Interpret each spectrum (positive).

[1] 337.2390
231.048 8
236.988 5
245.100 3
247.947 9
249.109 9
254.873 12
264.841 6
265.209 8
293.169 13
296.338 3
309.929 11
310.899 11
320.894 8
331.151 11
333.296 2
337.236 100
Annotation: Best ion formula, uncertain: C20H33O4+. This scan alone may not settle the call. RT = 6.4 min

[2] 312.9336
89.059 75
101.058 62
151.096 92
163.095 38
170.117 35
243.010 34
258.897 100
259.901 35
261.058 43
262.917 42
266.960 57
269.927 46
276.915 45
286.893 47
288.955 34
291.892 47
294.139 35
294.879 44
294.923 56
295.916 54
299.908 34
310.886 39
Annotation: Neutral losses: H2O to 294.923, 2 H2O to 276.915, HNCO to 269.927. Small ions: 89.059 C4H9O2+. Often a marker: 89.059 (polyethylene glycol unit); isomers are possible. Formula: undetermined. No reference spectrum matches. RT = 1.8 min

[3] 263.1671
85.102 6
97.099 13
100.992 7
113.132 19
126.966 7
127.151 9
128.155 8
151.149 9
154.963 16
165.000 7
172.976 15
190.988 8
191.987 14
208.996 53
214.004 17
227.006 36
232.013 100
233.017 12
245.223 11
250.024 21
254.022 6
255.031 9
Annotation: Small ions: 151.149 C11H19+, 113.132 C8H17+, 85.102 C6H13+. Formula: undetermined. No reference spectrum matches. RT = 7.3 min

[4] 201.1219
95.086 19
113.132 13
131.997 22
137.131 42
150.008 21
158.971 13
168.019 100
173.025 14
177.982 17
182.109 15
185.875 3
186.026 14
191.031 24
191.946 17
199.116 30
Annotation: Small ions: 113.132 C8H17+, 95.086 C7H11+. Formula: undetermined. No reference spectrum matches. RT = 6.1 min

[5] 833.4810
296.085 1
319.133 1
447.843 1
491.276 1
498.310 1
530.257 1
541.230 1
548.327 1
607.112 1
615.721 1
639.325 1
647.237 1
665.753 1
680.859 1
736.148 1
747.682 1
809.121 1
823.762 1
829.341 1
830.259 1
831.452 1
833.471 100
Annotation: Best ion formula, uncertain: C36H74NaO19+. Another ion of the same compound would help confirm this. RT = 3.3 min

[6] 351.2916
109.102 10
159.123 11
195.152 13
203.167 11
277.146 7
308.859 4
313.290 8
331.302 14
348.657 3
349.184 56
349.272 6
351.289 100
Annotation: Best ion formula, uncertain: C20H40NaO3+. Another ion of the same compound would help confirm this. RT = 8.1 min

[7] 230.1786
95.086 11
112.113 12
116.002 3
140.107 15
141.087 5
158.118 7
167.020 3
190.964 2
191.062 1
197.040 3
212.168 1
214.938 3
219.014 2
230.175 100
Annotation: Small ions: 112.113 C7H14N+. Formula: undetermined. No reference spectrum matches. RT = 2.0 min

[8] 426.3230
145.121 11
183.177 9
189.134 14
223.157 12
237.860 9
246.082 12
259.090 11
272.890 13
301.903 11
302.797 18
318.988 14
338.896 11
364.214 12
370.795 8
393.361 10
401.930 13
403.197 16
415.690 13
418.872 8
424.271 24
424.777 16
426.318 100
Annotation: Best ion formula, uncertain: C22H45NNaO5+. Another ion of the same compound would help confirm this. Much of the strong signal is not assigned to this ion. RT = 6.1 min

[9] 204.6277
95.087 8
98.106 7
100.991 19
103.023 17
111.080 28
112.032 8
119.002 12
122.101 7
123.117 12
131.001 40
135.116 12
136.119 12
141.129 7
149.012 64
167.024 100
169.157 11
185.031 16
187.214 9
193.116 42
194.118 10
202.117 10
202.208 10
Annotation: Formula: undetermined. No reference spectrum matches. RT = 6.7 min

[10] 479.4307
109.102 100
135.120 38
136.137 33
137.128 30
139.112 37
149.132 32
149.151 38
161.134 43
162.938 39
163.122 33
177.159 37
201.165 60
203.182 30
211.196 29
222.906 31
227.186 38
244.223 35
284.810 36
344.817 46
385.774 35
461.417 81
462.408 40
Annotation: Neutral losses: NH3 to 462.408, H2O to 461.417. Tentative formulas, best first: C28H55N4O2+ 0.80. If right, neutral C28H54N4O2, [M+H]+. If C28H55N4O2+: fragment formulas: 462.408 C28H52N3O2+, 461.417 C28H53N4O+, 227.186 C11H23N4O+, 201.165 C15H21+, 177.159 C8H21N2O2+, 163.122 C10H15N2+, 161.134 C12H17+, 149.132 C11H17+, 139.112 C9H15O+, 109.102 C8H13+. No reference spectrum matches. RT = 9.9 min

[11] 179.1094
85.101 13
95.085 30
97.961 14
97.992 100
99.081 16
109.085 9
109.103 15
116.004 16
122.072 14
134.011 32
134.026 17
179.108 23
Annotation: Small ions: 109.103 C8H13+, 85.101 C6H13+. Formula: undetermined. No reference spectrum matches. RT = 6.3 min

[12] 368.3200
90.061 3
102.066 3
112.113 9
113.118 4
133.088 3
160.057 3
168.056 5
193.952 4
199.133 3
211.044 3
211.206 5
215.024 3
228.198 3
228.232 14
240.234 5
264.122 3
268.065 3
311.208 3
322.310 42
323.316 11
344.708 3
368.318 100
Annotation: Best ion formula, uncertain: C22H42NO3+. This scan alone may not settle the call. RT = 6.6 min.
Peak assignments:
112.113 C7H14N+
199.133 C11H19O3+
211.206 C14H27O+
228.198 C13H26NO2+
228.232 C14H30NO+
240.234 C15H30NO+
322.310 C21H40NO+ (loss of CH2O2)
368.318 C22H42NO3+ (precursor)

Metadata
Organism or sample type: Homo sapiens
Acquired on: maXis
Clinical group: healthy
Material: facial skin swab
Extract: ethanol-water 1:1
Method: C18 reverse phase, ESI positive, maXis
Title: Shiseido skin samples
Keywords: skin, beauty products
MassIVE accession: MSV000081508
